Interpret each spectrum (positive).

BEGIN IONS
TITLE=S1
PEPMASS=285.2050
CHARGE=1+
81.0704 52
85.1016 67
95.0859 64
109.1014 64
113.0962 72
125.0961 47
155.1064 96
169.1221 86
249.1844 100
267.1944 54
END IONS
Neutral losses: H2O to 267.1944, 2 H2O to 249.1844. Fragments with one fitting formula: 113.0962 C7H13O+, 109.1014 C8H13+, 95.0859 C7H11+, 85.1016 C6H13+, 81.0704 C6H9+. Retention 300 s.

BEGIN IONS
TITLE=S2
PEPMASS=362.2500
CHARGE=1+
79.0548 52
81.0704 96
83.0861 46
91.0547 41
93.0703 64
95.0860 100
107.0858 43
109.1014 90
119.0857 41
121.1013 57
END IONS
Tentative formulas, best first: C22H36NOS+ 0.19. Fragments with one fitting formula: 119.0857 C9H11+, 109.1014 C8H13+, 107.0858 C8H11+, 95.0860 C7H11+, 93.0703 C7H9+, 91.0547 C7H7+, 83.0861 C6H11+, 81.0704 C6H9+, 79.0548 C6H7+. Retention 301 s.

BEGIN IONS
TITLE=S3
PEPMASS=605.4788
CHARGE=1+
81.0704 21 C6H9+
93.0703 16 C7H9+
95.0859 22 C7H11+
107.0858 13 C8H11+
109.1015 14 C8H13+
119.0857 16 C9H11+
121.1013 13
133.1012 14 C10H13+
513.4298 17 C34H57O3+
605.4777 100 precursor
END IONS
Tentative composition C37H65O6+. Retention 302 s.

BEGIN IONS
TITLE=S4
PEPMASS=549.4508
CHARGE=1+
81.0704 100 C6H9+
83.0860 44 C6H11+
93.0703 45 C7H9+
95.0859 94 C7H11+
97.1015 38 C7H13+
107.0858 40 C8H11+
109.1014 67 C8H13+
121.1013 47
135.1167 45 C10H15+
279.2314 87 C18H31O2+
END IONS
Tentative composition C34H61O5+. Confidence 0.86. Retention 303 s.

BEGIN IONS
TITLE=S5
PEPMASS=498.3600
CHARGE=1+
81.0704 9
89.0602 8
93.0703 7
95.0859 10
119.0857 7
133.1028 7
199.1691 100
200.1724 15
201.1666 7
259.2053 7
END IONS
Tentative formulas, best first: C28H52NO4S+ 0.80. Assuming C28H52NO4S+: fragment formulas: 259.2053 C18H27O+, 201.1666 C12H25S+, 199.1691 C12H23O2+, 119.0857 C9H11+, 95.0859 C7H11+, 93.0703 C7H9+, 81.0704 C6H9+. Retention 303 s.

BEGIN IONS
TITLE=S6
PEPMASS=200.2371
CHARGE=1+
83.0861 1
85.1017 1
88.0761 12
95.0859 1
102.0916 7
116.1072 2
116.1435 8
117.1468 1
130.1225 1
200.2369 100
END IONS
The ion is C13H30N+. Retention 304 s.

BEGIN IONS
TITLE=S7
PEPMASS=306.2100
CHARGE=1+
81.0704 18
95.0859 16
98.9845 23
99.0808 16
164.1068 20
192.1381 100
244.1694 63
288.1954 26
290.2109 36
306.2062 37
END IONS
Fragments with one fitting formula: 99.0808 C6H11O+, 95.0859 C7H11+, 81.0704 C6H9+. Retention 305 s.

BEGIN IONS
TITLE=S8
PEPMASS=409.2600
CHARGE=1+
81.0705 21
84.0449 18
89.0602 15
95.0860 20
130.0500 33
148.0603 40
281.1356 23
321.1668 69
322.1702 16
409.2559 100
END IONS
Fragments with one fitting formula: 130.0500 C5H8NO3+, 95.0860 C7H11+, 89.0602 C4H9O2+, 84.0449 C4H6NO+, 81.0705 C6H9+. Retention 306 s.

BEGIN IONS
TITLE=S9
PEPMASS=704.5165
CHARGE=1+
80.0550 6
85.1017 17 C6H13+
87.0446 20 C4H7O2+
89.0602 100 C4H9O2+
98.9846 6
102.0679 6
117.0912 7 C6H13O2+
121.0650 7 C8H9O+
133.0860 62 C6H13O3+
177.1120 20 C8H17O4+
END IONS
Tentatively CCCCCCCCCCOCCOCCOCCOCCOCCOCCOCCOCCOCCOCCOCCOCCO or a related isomer (C34H70O13, [M+NH4]+). Confidence 0.53. Retention 309 s.
Chance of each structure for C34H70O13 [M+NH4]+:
  0.53 CCCCCCCCCCOCCOCCOCCOCCOCCOCCOCCOCCOCCOCCOCCOCCO
  0.47 something else

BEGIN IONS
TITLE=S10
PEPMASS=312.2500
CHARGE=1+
81.0704 14 C6H9+
83.0860 11 C6H11+
95.0859 13 C7H11+
97.1015 12 C7H13+
109.1014 14 C8H13+
252.2318 12 C16H30NO+
270.2422 25 C16H32NO2+
277.2157 14 C18H29O2+
295.2248 10
312.2528 100 precursor
END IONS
Tentative composition C18H34NO3+. Confidence 0.80. Retention 315 s.

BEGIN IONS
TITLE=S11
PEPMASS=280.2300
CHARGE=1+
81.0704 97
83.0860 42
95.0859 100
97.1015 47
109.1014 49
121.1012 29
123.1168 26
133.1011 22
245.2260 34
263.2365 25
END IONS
No confident match or formula. Retention 316 s.

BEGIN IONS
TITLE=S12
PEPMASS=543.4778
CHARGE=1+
81.0704 73 C6H9+
83.0860 39 C6H11+
89.0601 100
93.0702 39 C7H9+
95.0859 80 C7H11+
109.1013 46 C8H13+
121.1012 50
133.0859 55
525.4658 74 C36H61O2+
543.4767 79 precursor
END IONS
Tentative composition C36H63O3+. Confidence 0.58. Retention 319 s.

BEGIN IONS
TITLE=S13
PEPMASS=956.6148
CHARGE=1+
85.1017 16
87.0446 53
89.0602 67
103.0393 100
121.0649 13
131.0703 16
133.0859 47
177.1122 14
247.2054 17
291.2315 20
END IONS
Fragments with one fitting formula: 131.0703 C6H11O3+, 121.0649 C8H9O+, 103.0393 C4H7O3+, 89.0602 C4H9O2+, 87.0446 C4H7O2+, 85.1017 C6H13+. Retention 320 s.

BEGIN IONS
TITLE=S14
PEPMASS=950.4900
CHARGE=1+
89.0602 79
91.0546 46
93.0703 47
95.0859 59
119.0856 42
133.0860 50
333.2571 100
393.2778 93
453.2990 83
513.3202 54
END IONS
Fragments with one fitting formula: 133.0860 C6H13O3+, 119.0856 C9H11+, 95.0859 C7H11+, 93.0703 C7H9+, 91.0546 C7H7+, 89.0602 C4H9O2+. Retention 320 s.

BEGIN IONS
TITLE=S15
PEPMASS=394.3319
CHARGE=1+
81.0704 10 C6H9+
86.0969 100 C5H12N+
87.1001 6
95.0859 11 C7H11+
109.1014 7 C8H13+
116.0706 4 C5H10NO2+
132.1018 82 C6H14NO2+
133.1043 5
245.2258 4
348.3255 6 C23H42NO+
END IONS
Tentatively the lipid FA 18:2 amide of leucine (C24H43NO3, [M+H]+). Confidence 0.64. Retention 321 s.

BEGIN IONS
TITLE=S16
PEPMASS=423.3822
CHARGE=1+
81.0704 97 C6H9+
83.0861 61 C6H11+
93.0703 34 C7H9+
95.0859 100 C7H11+
97.1015 64 C7H13+
109.1014 64 C8H13+
121.1013 38
123.1169 32 C9H15+
135.1167 31 C10H15+
405.3722 70 C27H49O2+
END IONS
Tentatively the lipid MG 24:1 (C27H52O4, [M+H-H2O]+). Confidence 0.51. Retention 322 s.

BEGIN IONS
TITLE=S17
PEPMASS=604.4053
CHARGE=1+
85.1017 16 C6H13+
87.0445 54 C4H7O2+
89.0601 28 C4H9O2+
103.0393 100 C4H7O3+
121.0649 19 C8H9O+
131.0703 20 C6H11O3+
133.0859 19 C6H13O3+
175.0964 15 C8H15O4+
247.2053 17 C17H27O+
291.2313 21 C19H31O2+
END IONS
Tentatively CCCCCCCCCc1ccc(OCCOCCOCCOCCOCCOCCOCCOCC(=O)O)cc1 or a related isomer (C31H54O10, [M+NH4]+). Class: Phenol ethers. Confidence 0.52. Retention 322 s.
Chance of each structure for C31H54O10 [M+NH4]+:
  0.39 CCCCCCCCCc1ccc(OCCOCCOCCOCCOCCOCCOCCOCC(=O)O)cc1
  0.05 CCC(C)CCC(CC)c1ccc(OCCOCCOCCOCCOCCOCCOCCOCC(=O)O)cc1
  0.03 CCCCCCC(C)(C)c1ccc(OCCOCCOCCOCCOCCOCCOCCOCC(=O)O)cc1 (in silico)
  0.53 something else

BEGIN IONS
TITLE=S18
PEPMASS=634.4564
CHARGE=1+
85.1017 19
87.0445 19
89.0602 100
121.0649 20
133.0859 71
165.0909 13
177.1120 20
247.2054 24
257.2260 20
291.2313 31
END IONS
Fragments with one fitting formula: 121.0649 C8H9O+, 89.0602 C4H9O2+, 87.0445 C4H7O2+, 85.1017 C6H13+. Retention 322 s.

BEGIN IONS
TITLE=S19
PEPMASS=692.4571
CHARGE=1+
85.1017 18 C6H13+
87.0445 53 C4H7O2+
89.0602 55 C4H9O2+
95.0859 13 C7H11+
103.0393 100 C4H7O3+
121.0649 19 C8H9O+
131.0703 16 C6H11O3+
133.0859 36 C6H13O3+
247.2053 16 C17H27O+
291.2313 22 C19H31O2+
END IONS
Tentatively CCCCCCCCCc1ccc(OCCOCCOCCOCCOCCOCCOCCOCCOCCOCC(=O)O)cc1 or a related isomer (C35H62O12, [M+NH4]+). Confidence 0.52. Retention 323 s.
Chance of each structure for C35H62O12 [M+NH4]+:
  0.27 CCCCCCCCCc1ccc(OCCOCCOCCOCCOCCOCCOCCOCCOCCOCC(=O)O)cc1
  0.03 CCC(C)CCC(CC)c1ccc(OCCOCCOCCOCCOCCOCCOCCOCCOCCOCC(=O)O)cc1
  0.70 something else

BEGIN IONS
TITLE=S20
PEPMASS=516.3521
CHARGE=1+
85.1017 17 C6H13+
87.0445 50 C4H7O2+
89.0601 22
103.0393 100 C4H7O3+
121.0649 28 C8H9O+
131.0703 37 C6H11O3+
135.0804 21 C9H11O+
165.0908 23 C10H13O2+
241.1431 25 C13H21O4+
373.1852 23 C18H29O8+
END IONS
Tentatively CCCCCCCCCc1ccc(OCCOCCOCCOCCOCCOCC(=O)O)cc1 or a related isomer (C27H46O8, [M+NH4]+). Confidence 0.52. Retention 323 s.
Chance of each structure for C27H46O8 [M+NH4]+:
  0.42 CCCCCCCCCc1ccc(OCCOCCOCCOCCOCCOCC(=O)O)cc1
  0.08 CCC(C)CCC(CC)c1ccc(OCCOCCOCCOCCOCCOCC(=O)O)cc1
  0.50 something else

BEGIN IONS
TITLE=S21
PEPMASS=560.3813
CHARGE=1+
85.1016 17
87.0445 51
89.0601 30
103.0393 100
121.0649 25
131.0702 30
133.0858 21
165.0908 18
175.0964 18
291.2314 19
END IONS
Tentative formulas, best first: C29H54NO9+ 0.17. Fragments with one fitting formula: 121.0649 C8H9O+, 103.0393 C4H7O3+, 89.0601 C4H9O2+, 87.0445 C4H7O2+, 85.1016 C6H13+. Retention 323 s.

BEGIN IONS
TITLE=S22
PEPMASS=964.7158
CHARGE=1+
87.0445 10 C4H7O2+
89.0601 10 C4H9O2+ from *COC(C)CO
99.0808 7 C6H11O+
115.0755 16 C6H11O2+
117.0912 100 C6H13O2+
118.0944 6
133.0859 7 C6H13O3+
175.1327 37 C9H19O3+
233.1744 14 C12H25O4+
447.3464 6 C28H47O4+
END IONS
[M+NH4]+ of C48H98O17, probably CC(O)COC(C)COC(C)COC(C)COC(C)COC(C)COC(C)COC(C)COC(C)COC(C)COC(C)COC(C)COC(C)COC(C)COC(C)COC(C)CO. Class: Organooxygen compounds. Confidence 0.73. Retention 324 s.
Chance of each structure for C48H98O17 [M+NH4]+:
  0.73 CC(O)COC(C)COC(C)COC(C)COC(C)COC(C)COC(C)COC(C)COC(C)COC(C)COC(C)COC(C)COC(C)COC(C)COC(C)COC(C)CO
  0.27 something else

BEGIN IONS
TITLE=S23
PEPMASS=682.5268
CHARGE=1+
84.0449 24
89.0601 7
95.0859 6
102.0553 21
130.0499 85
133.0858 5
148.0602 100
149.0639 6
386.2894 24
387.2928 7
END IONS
Fragments with one fitting formula: 130.0499 C5H8NO3+, 102.0553 C4H8NO2+, 95.0859 C7H11+, 89.0601 C4H9O2+, 84.0449 C4H6NO+. Retention 325 s.

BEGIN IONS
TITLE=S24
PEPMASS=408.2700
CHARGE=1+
81.0704 17 C6H9+
84.0449 19 C4H6NO+
86.0969 51 C5H12N+
95.0859 17 C7H11+
130.0499 41 C5H8NO3+
132.1018 21 C6H14NO2+
148.0602 43 C5H10NO4+
326.2321 19
364.3205 18
408.2715 100 precursor
END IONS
Likely N-Palmitoyl glutamic acid, CCCCCCCCCCCCCCCC(=O)NC(CCC(=O)O)C(=O)O or a close isomer (C21H39NO5, [M+Na]+). Class: Carboxylic acids and derivatives. Another ion of the same compound would help confirm this. Confidence 0.74. Retention 325 s.

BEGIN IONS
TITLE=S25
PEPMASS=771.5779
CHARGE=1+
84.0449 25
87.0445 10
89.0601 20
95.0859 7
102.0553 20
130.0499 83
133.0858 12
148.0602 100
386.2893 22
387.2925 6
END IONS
Fragments with one fitting formula: 130.0499 C5H8NO3+, 102.0553 C4H8NO2+, 95.0859 C7H11+, 89.0601 C4H9O2+, 87.0445 C4H7O2+, 84.0449 C4H6NO+. Retention 325 s.

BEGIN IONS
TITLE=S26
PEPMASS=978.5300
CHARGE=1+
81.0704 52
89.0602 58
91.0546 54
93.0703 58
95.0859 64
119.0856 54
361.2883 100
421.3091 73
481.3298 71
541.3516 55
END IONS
Fragments with one fitting formula: 119.0856 C9H11+, 95.0859 C7H11+, 93.0703 C7H9+, 91.0546 C7H7+, 89.0602 C4H9O2+, 81.0704 C6H9+. Retention 325 s.

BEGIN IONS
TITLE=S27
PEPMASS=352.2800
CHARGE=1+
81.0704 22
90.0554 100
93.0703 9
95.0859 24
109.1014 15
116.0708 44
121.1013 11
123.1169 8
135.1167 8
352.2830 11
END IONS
Fragments with one fitting formula: 135.1167 C10H15+, 123.1169 C9H15+, 116.0708 C5H10NO2+, 109.1014 C8H13+, 95.0859 C7H11+, 93.0703 C7H9+, 90.0554 C3H8NO2+, 81.0704 C6H9+. Retention 329 s.

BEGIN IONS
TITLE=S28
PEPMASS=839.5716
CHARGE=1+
81.0704 2 C6H9+
85.1017 3 C6H13+
87.0446 4 C4H7O2+
89.0602 16 C4H9O2+
95.0859 2 C7H11+
117.0912 2 C6H13O2+
133.0859 9 C6H13O3+
177.1121 3 C8H17O4+
760.5778 2
839.5699 100 precursor
END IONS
C41H84NaO15+; most likely C41H84O15 as [M+Na]+. No structure assigned. Class: Organooxygen compounds. Another ion of the same compound would help confirm this. Confidence 0.76. Retention 332 s.

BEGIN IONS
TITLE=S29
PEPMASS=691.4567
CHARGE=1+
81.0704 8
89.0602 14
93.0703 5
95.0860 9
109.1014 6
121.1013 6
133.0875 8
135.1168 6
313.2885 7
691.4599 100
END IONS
Fragments with one fitting formula: 135.1168 C10H15+, 109.1014 C8H13+, 95.0860 C7H11+, 93.0703 C7H9+, 89.0602 C4H9O2+, 81.0704 C6H9+. Retention 334 s.

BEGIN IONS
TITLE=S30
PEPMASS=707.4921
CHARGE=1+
81.0704 1 C6H9+
85.1017 2 C6H13+
87.0445 3 C4H7O2+
89.0602 10 C4H9O2+
95.0860 1 C7H11+
117.0911 1 C6H13O2+
133.0859 6 C6H13O3+
611.4710 1
628.4987 1
707.4915 100 precursor
END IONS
Tentative composition C35H72NaO12+. Another ion of the same compound would help confirm this. Confidence 0.72. Retention 334 s.

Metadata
Organism or sample type: Homo sapiens
Acquired on: Q Exactive
Preparation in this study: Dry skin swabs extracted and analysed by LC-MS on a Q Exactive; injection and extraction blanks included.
Study design: Skin swabs from the left hip of two human corpses were collected at multiple time points during a forensic decomposition study. The design follows days since placement and the transition before and after body rupture.
Clinical group: post rupture
Time: 18 days since placement
Material: skin swab, left hip (dry swab)
Project: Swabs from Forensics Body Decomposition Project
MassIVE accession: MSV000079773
